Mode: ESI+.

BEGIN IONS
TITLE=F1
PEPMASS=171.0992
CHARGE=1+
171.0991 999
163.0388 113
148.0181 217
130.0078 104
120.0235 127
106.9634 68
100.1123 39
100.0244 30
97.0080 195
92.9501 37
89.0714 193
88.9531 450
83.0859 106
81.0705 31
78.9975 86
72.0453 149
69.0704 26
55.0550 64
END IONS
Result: No confident formula. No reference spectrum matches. Observed at 301 s.

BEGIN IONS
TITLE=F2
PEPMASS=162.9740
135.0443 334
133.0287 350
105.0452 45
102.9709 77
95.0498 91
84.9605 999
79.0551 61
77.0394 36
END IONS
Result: Probably not a sample metabolite as such: calcium adduct ion, CaC3H7O3S+. (p = 0.60). Observed at 299 s.

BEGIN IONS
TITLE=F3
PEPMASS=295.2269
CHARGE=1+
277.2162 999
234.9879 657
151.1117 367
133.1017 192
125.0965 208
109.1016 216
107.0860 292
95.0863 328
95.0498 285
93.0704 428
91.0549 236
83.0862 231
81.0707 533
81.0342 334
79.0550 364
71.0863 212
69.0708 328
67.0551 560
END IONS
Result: Tentatively the lipid FA 18:3;O (C18H30O3, [M+H]+). (p = 0.55). Observed at 292 s.
Peak assignments: 67.0551 C5H7+; 69.0708 C5H9+; 71.0863 C5H11+; 79.0550 C6H7+; 81.0342 C5H5O+; 81.0707 C6H9+; 83.0862 C6H11+; 91.0549 C7H7+; 93.0704 C7H9+; 95.0498 C6H7O+; 95.0863 C7H11+; 107.0860 C8H11+; 109.1016 C8H13+; 125.0965 C8H13O+; 133.1017 C10H13+; 151.1117 C10H15O+; 277.2162 C18H29O2+ (H2O lost)

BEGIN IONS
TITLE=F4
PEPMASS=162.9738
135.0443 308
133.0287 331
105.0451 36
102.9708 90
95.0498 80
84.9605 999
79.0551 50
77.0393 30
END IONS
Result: Probably not a sample metabolite as such: calcium adduct ion, CaC3H7O3S+. (p = 0.60). Observed at 294 s.

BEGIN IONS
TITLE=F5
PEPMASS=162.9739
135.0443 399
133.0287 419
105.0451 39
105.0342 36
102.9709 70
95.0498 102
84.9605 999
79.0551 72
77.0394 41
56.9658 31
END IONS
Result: Probably not a sample metabolite as such: calcium adduct ion, CaC3H7O3S+. (p = 0.60). Observed at 306 s.

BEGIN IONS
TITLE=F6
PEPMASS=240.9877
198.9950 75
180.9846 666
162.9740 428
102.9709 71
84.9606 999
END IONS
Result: Likely inorganic or metal-containing ion. (p = 0.80). Observed at 295 s.

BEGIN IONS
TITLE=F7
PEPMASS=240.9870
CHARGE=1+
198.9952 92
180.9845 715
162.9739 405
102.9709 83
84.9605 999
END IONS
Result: Likely inorganic or metal-containing ion. (p = 0.80). Observed at 302 s.

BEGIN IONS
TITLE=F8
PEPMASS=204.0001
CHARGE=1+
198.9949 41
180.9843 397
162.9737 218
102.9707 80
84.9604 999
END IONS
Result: Likely inorganic or metal-containing ion. (p = 0.80). Observed at 296 s.

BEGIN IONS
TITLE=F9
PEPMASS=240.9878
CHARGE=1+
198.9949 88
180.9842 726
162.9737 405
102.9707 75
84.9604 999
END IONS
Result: Likely inorganic or metal-containing ion. (p = 0.80). Observed at 304 s.

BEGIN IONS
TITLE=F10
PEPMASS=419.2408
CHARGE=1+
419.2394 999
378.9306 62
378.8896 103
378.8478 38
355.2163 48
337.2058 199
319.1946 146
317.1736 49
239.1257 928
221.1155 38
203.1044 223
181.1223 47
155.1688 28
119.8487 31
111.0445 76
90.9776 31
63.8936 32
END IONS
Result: Likely formula C22H36O6 ([M+Na]+, ion C22H36NaO6+). A better scan would help confirm this. (p = 0.88). Observed at 299 s.
Peak assignments: 111.0445 C6H7O2+; 181.1223 C11H17O2+; 203.1044 C11H16NaO2+; 221.1155 C11H18NaO3+; 239.1257 C11H20NaO4+; 317.1736 C17H26NaO4+; 419.2394 precursor

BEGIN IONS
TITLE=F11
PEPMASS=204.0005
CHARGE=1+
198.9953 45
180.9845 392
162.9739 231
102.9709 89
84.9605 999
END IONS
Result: Likely inorganic or metal-containing ion. (p = 0.80). Observed at 304 s.

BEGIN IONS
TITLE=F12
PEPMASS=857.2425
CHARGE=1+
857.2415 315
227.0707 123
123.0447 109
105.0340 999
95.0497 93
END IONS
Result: Small ions: 123.0447 C7H7O2+, 95.0497 C6H7O+. No confident formula. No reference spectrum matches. Observed at 306 s.

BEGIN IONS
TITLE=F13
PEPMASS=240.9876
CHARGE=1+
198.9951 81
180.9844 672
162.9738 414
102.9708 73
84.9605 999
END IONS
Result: Likely inorganic or metal-containing ion. (p = 0.80). Observed at 292 s.

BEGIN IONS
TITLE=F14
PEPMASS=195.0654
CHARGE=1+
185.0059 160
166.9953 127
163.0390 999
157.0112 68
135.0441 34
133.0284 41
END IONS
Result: [M+H]+ of C10H10O4, probably Dimethyl phthalate, COC(=O)c1ccccc1C(=O)OC. Likely class: Benzene and substituted derivatives. (p = 0.72). Observed at 300 s.
Peak assignments: 133.0284 C8H5O2+ (C2H6O2 lost); 163.0390 C9H7O3+ (CH4O lost)
Structure candidates for C10H10O4 [M+H]+, most likely first: Dimethyl phthalate, COC(=O)c1ccccc1C(=O)OC (72%); none of these (28%)

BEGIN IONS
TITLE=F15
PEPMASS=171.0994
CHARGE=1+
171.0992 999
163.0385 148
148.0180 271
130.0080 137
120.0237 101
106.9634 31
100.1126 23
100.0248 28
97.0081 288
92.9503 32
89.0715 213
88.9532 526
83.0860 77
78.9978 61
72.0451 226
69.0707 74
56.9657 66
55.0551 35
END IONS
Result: No confident formula. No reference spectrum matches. Observed at 296 s.

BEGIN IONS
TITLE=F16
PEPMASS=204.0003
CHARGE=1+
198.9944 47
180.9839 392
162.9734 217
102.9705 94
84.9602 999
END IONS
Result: Likely inorganic or metal-containing ion. (p = 0.80). Observed at 301 s.

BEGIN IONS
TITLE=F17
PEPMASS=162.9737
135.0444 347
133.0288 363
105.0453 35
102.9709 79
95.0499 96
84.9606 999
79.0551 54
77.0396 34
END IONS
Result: Probably not a sample metabolite as such: calcium adduct ion, CaC3H7O3S+. (p = 0.60). Observed at 303 s.

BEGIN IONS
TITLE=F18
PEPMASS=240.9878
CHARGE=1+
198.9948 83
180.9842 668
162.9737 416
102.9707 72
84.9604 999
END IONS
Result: Likely inorganic or metal-containing ion. (p = 0.80). Observed at 300 s.

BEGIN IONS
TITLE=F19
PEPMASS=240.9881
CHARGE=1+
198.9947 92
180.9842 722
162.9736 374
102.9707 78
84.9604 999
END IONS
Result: Likely inorganic or metal-containing ion. (p = 0.80). Observed at 297 s.

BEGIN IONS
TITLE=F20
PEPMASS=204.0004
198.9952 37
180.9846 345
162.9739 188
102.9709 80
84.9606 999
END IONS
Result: Likely inorganic or metal-containing ion. (p = 0.80). Observed at 306 s.

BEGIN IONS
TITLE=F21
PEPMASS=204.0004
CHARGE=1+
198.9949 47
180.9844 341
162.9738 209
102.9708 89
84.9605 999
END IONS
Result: Likely inorganic or metal-containing ion. (p = 0.80). Observed at 294 s.

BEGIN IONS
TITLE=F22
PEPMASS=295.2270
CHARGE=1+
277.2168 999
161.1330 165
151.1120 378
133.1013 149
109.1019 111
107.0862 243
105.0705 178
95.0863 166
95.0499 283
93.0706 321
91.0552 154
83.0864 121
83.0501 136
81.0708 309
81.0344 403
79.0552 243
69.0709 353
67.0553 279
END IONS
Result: Tentatively the lipid FA 18:3;O (C18H30O3, [M+H]+). (p = 0.56). Observed at 294 s.
Peak assignments: 67.0553 C5H7+; 69.0709 C5H9+; 79.0552 C6H7+; 81.0344 C5H5O+; 81.0708 C6H9+; 83.0501 C5H7O+; 83.0864 C6H11+; 91.0552 C7H7+; 93.0706 C7H9+; 95.0499 C6H7O+; 95.0863 C7H11+; 105.0705 C8H9+; 107.0862 C8H11+; 109.1019 C8H13+; 133.1013 C10H13+; 151.1120 C10H15O+; 161.1330 C12H17+; 277.2168 C18H29O2+ (H2O lost)

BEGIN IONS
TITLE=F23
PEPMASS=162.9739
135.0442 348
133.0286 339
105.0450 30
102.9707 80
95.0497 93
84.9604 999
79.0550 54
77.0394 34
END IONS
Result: Probably not a sample metabolite as such: calcium adduct ion, CaC3H7O3S+. (p = 0.60). Observed at 301 s.

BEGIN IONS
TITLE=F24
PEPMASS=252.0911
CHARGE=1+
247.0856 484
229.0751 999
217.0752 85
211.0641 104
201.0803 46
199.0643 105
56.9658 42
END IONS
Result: Likely metal adduct ion. (p = 0.76). Observed at 302 s.

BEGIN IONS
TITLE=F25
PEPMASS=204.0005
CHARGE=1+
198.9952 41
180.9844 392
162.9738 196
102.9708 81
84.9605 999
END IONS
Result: Likely inorganic or metal-containing ion. (p = 0.80). Observed at 299 s.

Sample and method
Organism: Croton meridionalis
Acquired on: Q Exactive
This injection: material: leaves; method: Q Exactive, reverse phase C18, ESI positive; extract: ethyl acetate (100%)
Title: sdiv ecometabolomics toydataset
Keywords: ecometabolomics
Repository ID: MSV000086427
